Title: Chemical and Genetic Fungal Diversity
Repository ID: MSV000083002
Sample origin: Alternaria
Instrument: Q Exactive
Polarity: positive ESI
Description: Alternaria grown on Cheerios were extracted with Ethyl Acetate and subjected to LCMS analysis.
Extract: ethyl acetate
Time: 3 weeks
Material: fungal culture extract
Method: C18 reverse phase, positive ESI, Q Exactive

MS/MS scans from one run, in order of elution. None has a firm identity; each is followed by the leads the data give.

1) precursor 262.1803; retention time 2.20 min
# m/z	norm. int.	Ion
262.1801	999	C16H24NO2+ (precursor)
245.2264	47
245.0793	33
221.0783	81
217.0854	33
216.0180	113
198.0076	31
166.0859	33	C9H12NO2+ (loss of C7H12)
151.0747	55	C9H11O2+
147.1168	46	C11H15+
138.0549	40	C7H8NO2+
124.0394	92	C6H6NO2+
120.0808	53	C8H10N+
116.0707	66	C5H10NO2+
109.1013	32	C8H13+
105.0698	33	C8H9+
95.0856	56	C7H11+
81.0699	59	C6H9+
ID: Tentative composition C16H24NO2+. (p = 0.80)

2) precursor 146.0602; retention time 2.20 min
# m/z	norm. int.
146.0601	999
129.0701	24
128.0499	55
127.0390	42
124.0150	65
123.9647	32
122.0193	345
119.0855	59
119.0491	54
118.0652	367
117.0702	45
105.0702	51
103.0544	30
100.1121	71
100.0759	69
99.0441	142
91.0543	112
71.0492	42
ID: Tentative composition C9H8NO+.

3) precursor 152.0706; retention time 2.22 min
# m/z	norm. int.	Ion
152.0702	193	C8H10NO2+ (precursor)
135.0806	103
135.0442	64	C8H7O2+ (loss of NH3)
129.9790	48
125.0961	52
125.0597	60	C7H9O2+ (loss of HCN)
111.9684	89
111.0804	77
111.0441	227	C6H7O2+ (loss of C2H3N)
110.0601	999	C6H8NO+ (loss of C2H2O)
107.0856	137
107.0492	72	C7H7O+ (loss of CH3NO)
105.0699	64
93.0700	73	C7H9+ (loss of CHNO2)
83.0492	79	C5H7O+ (loss of C3H3NO)
81.0699	48	C6H9+ (loss of C2HNO2)
79.0543	99	C6H7+ (loss of C2H3NO2)
67.0544	81	C5H7+ (loss of C3H3NO2)
ID: C8H10NO2+; most likely C8H9NO2 as [M+H]+. No structure assigned. (p = 0.82).
Possible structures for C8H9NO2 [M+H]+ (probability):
Acetaminophen, CC(=O)Nc1ccc(O)cc1: 30%
3-Acetamidophenol, CC(=O)Nc1cccc(O)c1: 17%
none of these: 53%
